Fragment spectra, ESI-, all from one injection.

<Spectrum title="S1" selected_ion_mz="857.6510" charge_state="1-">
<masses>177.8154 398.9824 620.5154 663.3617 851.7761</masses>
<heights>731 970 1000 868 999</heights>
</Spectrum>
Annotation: Best ion formula, uncertain: C52H89O9-. A better scan would help confirm this. Much of the strong signal is not assigned to this ion. It comes off at 1382 s. Energy setting: 21.5.

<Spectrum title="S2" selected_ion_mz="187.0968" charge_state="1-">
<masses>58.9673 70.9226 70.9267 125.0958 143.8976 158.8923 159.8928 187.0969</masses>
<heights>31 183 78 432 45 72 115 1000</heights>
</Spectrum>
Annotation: Likely inorganic or metal-containing ion. A better scan would help confirm this. It comes off at 1382 s. Energy setting: 21.5.

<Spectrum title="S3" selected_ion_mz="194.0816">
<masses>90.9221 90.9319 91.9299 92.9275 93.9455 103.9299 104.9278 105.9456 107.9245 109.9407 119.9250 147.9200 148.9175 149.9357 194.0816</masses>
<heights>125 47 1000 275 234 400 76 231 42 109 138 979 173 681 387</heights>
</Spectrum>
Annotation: Likely inorganic or metal-containing ion. The spectrum may be mixed. It comes off at 1383 s. Energy setting: 21.5.

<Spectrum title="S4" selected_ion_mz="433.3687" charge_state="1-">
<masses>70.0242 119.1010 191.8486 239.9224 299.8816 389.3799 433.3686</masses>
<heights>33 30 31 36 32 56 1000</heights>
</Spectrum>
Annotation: Best ion formula, uncertain: C28H49O3-. It comes off at 1384 s. Energy setting: 21.5.

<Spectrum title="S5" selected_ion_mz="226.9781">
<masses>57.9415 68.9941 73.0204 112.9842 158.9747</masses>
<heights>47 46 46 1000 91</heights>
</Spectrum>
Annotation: Likely inorganic or metal-containing ion. A better scan would help confirm this. It comes off at 1385 s. Energy setting: 21.5.

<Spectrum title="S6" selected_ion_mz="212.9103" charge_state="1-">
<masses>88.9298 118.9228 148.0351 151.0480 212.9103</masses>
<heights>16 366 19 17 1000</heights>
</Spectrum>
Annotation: Likely inorganic or metal-containing ion. It comes off at 1386 s. Energy setting: 21.5.

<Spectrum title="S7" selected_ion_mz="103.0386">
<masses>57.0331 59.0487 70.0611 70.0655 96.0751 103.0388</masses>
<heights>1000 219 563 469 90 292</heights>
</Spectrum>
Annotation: Mass differences fit CO2 to 59.0487, CH2O2 to 57.0331. It comes off at 1386 s. Energy setting: 21.5.

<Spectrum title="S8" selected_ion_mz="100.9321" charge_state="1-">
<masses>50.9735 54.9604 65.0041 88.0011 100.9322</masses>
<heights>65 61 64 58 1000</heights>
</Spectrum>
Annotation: Likely inorganic or metal-containing ion. A better scan would help confirm this. It comes off at 1386 s. Energy setting: 21.5.

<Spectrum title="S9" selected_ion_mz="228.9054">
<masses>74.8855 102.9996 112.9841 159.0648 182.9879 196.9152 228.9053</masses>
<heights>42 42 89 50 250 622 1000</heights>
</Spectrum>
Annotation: Likely inorganic or metal-containing ion. It comes off at 1388 s. Energy setting: 21.5.

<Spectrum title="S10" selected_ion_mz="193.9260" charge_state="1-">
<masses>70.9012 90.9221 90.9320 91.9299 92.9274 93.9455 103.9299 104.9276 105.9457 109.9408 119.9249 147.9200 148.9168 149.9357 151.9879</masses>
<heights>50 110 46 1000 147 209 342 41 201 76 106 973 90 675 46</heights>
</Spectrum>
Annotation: Likely inorganic or metal-containing ion. It comes off at 1389 s. Energy setting: 21.5.

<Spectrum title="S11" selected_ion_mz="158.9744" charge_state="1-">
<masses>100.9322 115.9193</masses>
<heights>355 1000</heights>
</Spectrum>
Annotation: Likely inorganic or metal-containing ion. It comes off at 1391 s. Energy setting: 21.5.

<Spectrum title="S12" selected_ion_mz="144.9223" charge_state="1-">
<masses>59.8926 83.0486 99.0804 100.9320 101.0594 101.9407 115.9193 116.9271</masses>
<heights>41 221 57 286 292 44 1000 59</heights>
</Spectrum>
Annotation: Likely inorganic or metal-containing ion. It comes off at 1391 s. Energy setting: 21.5.

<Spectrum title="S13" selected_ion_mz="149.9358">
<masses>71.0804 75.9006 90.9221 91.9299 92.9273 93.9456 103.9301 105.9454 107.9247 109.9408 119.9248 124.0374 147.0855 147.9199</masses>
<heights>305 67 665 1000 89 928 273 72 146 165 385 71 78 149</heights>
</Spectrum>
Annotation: Likely inorganic or metal-containing ion. It comes off at 1392 s. Energy setting: 21.5.

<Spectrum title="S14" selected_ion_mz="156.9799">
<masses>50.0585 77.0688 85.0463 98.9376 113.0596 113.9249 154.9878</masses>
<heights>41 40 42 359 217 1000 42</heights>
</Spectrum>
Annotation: Likely inorganic or metal-containing ion. It comes off at 1392 s. Energy setting: 21.5.

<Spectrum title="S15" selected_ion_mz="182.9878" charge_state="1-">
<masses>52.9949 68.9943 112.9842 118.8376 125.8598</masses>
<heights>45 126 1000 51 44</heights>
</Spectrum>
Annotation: Likely inorganic or metal-containing ion. A better scan would help confirm this. It comes off at 1392 s. Energy setting: 21.5.

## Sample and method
Species: Solanum lycopersicum
MS platform: Thermo Q Exactive Plus Orbitrap
This injection: treatment: hypoxia (48 h waterlogging); material: roots; strain: Moneymaker; extract: isopropanol/chloroform/methanol lipid extraction; method: C30 reversed phase, negative mode; chromatography: Reversed phase; Thermo Accucore C30 (150 x 2.1mm,2.6um)
Dataset: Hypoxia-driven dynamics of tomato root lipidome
